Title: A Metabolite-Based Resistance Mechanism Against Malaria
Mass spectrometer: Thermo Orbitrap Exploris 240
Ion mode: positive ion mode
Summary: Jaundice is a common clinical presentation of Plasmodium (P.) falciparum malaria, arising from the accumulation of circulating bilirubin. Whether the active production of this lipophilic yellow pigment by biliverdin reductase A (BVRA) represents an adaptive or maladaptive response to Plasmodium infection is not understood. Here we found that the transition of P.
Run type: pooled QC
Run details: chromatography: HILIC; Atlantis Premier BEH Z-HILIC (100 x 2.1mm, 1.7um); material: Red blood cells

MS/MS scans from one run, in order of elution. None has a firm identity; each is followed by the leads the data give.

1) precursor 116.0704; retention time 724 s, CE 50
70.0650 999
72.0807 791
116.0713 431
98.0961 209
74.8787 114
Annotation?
Tentatively Proline, O=C(O)C1CCCN1 (C5H9NO2, [M+H]+). Estimated probability 0.52. The spectrum may be mixed.
Annotated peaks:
- m/z 116.0713 precursor
- m/z 72.0807 C4H10N+ (loss of CO2)
- m/z 70.0650 C4H8N+ (loss of CH2O2)
Structure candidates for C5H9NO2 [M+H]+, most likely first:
- Proline, O=C(O)C1CCCN1: 0.52
- Allylglycine, C=CCC(N)C(=O)O: 0.03
- something else: 0.45

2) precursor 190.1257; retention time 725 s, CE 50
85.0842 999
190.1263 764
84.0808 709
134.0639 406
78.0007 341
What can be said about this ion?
Likely formula C9H19NOS ([M+H]+, ion C9H20NOS+). Estimated probability 0.85. The spectrum may be mixed.
Annotated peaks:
- m/z 190.1263 precursor
- m/z 134.0639 C5H12NOS+ (loss of C4H8)
- m/z 84.0808 C5H10N+ (loss of C4H10OS)
- m/z 78.0007 CH4NOS+ (loss of C8H16)
Structure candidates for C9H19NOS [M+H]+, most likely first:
- 4-tert-butylsulfinylpiperidine, CC(C)(C)S(=O)C1CCNCC1: 0.07
- 1-(2-methylpropylsulfinyl)piperidine, CC(C)CS(=O)N1CCCCC1: 0.03
- something else: 0.90

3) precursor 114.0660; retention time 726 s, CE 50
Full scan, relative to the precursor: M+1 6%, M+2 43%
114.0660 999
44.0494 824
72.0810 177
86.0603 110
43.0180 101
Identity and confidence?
Likely Creatinine, CN1CC(=O)NC1=N (C4H7N3O, [M+H]+). Estimated probability 0.87.
Annotated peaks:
- m/z 114.0660 precursor
- m/z 44.0494 C2H6N+ (loss of C2H2N2O)
- m/z 43.0180 C2H3O+ (loss of C2H5N3)
Structure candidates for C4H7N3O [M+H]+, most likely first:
- Creatinine, CN1CC(=O)NC1=N: 0.87
- something else: 0.13

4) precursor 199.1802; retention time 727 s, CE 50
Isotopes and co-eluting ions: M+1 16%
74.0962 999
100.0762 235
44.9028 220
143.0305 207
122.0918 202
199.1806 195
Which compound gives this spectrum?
Likely formula C11H22N2O ([M+H]+, ion C11H23N2O+). Estimated probability 0.81.
Annotated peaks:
- m/z 199.1806 precursor
- m/z 100.0762 C5H10NO+ (loss of C6H13N)
- m/z 74.0962 C4H12N+ (loss of C7H11NO)
Structure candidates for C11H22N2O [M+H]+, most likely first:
- 3-cyclohexyl-1,1-diethylurea, CCN(CC)C(=O)NC1CCCCC1: 0.37
- something else: 0.63

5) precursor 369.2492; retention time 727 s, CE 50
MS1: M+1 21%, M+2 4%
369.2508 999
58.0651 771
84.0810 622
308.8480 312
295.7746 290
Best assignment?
Tentative composition C18H33N4O4+. This scan alone may not settle the call. Estimated probability 0.76.
Annotated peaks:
- m/z 369.2508 precursor
- m/z 84.0810 C5H10N+
- m/z 58.0651 C3H8N+

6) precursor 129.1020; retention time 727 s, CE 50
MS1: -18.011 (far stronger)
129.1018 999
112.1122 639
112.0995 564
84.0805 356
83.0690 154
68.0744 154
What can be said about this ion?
Composition C6H13N2O+; not identified further. Possibly formed in the source.

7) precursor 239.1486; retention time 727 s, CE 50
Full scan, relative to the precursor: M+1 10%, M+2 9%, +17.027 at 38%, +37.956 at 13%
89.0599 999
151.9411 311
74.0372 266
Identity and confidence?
Tentatively pentaethylene glycol, OCCOCCOCCOCCOCCO (C10H22O6, [M+H]+). Estimated probability 0.50.
Annotated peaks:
- m/z 89.0599 C4H9O2+ (loss of C6H14O4)
Structure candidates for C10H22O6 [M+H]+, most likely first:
- pentaethylene glycol, OCCOCCOCCOCCOCCO: 0.50
- something else: 0.50

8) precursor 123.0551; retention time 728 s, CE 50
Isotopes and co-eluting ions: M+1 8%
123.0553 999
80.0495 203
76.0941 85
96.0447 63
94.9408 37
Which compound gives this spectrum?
Tentatively Isonicotinamide, NC(=O)c1ccncc1 or a related isomer (C6H6N2O, [M+H]+). Estimated probability 0.53.
Annotated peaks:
- m/z 123.0553 precursor
- m/z 96.0447 C5H6NO+ (loss of HCN)
- m/z 80.0495 C5H6N+ (loss of HNCO)
Structure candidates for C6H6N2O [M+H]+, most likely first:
- Nicotinamide, NC(=O)c1cccnc1: 0.30
- Isonicotinamide, NC(=O)c1ccncc1: 0.30
- something else: 0.40

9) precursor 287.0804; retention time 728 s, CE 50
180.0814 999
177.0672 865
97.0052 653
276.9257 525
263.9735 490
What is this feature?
Tentative composition C9H21O6P2+. This scan alone may not settle the call.

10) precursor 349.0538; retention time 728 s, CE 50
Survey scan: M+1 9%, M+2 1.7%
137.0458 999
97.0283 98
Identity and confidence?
Tentatively Inosine-5'-monophosphate, O=c1nc[nH]c2c1ncn2C1OC(COP(=O)(O)O)C(O)C1O (C10H13N4O8P, [M+H]+). Estimated probability 0.60.
Annotated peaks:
- m/z 137.0458 C5H5N4O+
- m/z 97.0283 C5H5O2+
Structure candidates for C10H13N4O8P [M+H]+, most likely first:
- Inosine-5'-monophosphate, O=c1nc[nH]c2c1ncn2C1OC(COP(=O)(O)O)C(O)C1O: 0.60
- Inosine 2'-phosphate, O=c1nc[nH]c2c1ncn2C1OC(CO)C(O)C1OP(=O)(O)O: 0.06
- O=P(O)(O)OCC1OC(n2cnc3nc(O)ncc32)C(O)C1O: 0.04
- something else: 0.30

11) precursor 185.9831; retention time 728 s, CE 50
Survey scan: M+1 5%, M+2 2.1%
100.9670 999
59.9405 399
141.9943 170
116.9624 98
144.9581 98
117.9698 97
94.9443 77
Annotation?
Reads as inorganic or metal-containing ion. Estimated probability 0.80.

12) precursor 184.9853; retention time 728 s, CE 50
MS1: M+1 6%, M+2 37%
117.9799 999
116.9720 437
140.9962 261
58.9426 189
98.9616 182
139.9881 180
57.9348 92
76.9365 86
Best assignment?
Reads as inorganic or metal-containing ion. Estimated probability 0.80.

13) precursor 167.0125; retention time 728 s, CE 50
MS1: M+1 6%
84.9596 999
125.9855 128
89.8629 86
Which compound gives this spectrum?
Probably not a sample metabolite as such: calcium adduct ion, CaC5H7N2O2+. This scan alone may not settle the call. Estimated probability 0.87.

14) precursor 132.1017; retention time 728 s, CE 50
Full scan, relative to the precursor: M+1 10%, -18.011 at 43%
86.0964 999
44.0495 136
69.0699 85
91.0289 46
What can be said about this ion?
Likely Leucine, CC(C)CC(N)C(=O)O or a close isomer (C6H13NO2, [M+H]+). Likely class: Carboxylic acids and derivatives. Estimated probability 0.82.
Annotated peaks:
- m/z 86.0964 C5H12N+ (loss of CH2O2)
- m/z 69.0699 C5H9+ (loss of CH5NO2)
- m/z 44.0495 C2H6N+ (loss of C4H8O2)
Structure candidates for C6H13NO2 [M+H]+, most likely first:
- Leucine, CC(C)CC(N)C(=O)O: 0.82
- something else: 0.18

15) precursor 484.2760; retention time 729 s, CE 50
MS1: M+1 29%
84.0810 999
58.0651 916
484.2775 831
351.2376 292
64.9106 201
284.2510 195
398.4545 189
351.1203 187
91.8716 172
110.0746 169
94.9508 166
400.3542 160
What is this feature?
No confident formula. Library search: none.

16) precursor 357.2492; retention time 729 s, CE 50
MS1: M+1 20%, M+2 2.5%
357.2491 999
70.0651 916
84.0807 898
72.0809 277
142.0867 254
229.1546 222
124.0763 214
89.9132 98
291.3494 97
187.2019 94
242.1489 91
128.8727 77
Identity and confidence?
Likely formula C17H32N4O4 ([M+H]+, ion C17H33N4O4+). Estimated probability 0.74.
Annotated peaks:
- m/z 357.2491 precursor
- m/z 242.1489 C11H20N3O3+ (loss of C6H13NO)
- m/z 229.1546 C11H21N2O3+ (loss of C6H12N2O)
- m/z 142.0867 C7H12NO2+
- m/z 124.0763 C7H10NO+
- m/z 84.0807 C5H10N+
- m/z 72.0809 C4H10N+
- m/z 70.0651 C4H8N+

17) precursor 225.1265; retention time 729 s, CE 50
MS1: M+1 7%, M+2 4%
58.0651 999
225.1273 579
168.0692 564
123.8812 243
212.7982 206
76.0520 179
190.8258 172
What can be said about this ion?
Composition C8H21N2O3S+; not identified further. This scan alone may not settle the call. Estimated probability 0.97.
Annotated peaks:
- m/z 225.1273 precursor
- m/z 168.0692 C5H14NO3S+ (loss of C3H7N)
- m/z 58.0651 C3H8N+ (loss of C5H13NO3S)

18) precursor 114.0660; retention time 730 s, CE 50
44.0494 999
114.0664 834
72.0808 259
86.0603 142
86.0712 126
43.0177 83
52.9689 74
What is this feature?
Likely Creatinine, CN1CC(=O)NC1=N (C4H7N3O, [M+H]+). Estimated probability 0.87.
Annotated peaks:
- m/z 114.0664 precursor
- m/z 86.0712 C3H8N3+ (loss of CO)
- m/z 44.0494 C2H6N+ (loss of C2H2N2O)
- m/z 43.0177 C2H3O+ (loss of C2H5N3)
Structure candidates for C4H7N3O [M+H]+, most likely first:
- Creatinine, CN1CC(=O)NC1=N: 0.87
- something else: 0.13

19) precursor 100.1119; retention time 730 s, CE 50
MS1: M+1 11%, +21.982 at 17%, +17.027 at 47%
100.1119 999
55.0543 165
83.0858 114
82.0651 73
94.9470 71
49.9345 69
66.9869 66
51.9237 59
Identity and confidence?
Composition C6H14N+; not identified further.

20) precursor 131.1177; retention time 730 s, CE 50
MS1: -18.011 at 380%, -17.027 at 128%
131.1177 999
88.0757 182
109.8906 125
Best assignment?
Likely formula C6H14N2O ([M+H]+, ion C6H15N2O+). This scan alone may not settle the call. Estimated probability 0.82.
Annotated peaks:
- m/z 131.1177 precursor
- m/z 88.0757 C4H10NO+ (loss of C2H5N)
Structure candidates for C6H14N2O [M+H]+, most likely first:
- 1-Piperazineethanol, OCCN1CCNCC1: 0.23
- something else: 0.77

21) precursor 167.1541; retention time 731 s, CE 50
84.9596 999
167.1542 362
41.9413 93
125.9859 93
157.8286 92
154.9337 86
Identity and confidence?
Tentative composition C10H19N2+. Much of the strong signal is not assigned to this ion. The spectrum may be mixed.

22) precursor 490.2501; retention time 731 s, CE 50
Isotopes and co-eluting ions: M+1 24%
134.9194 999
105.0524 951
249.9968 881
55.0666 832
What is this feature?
Composition C20H36N5O9+; not identified further. This scan alone may not settle the call. Estimated probability 0.97.
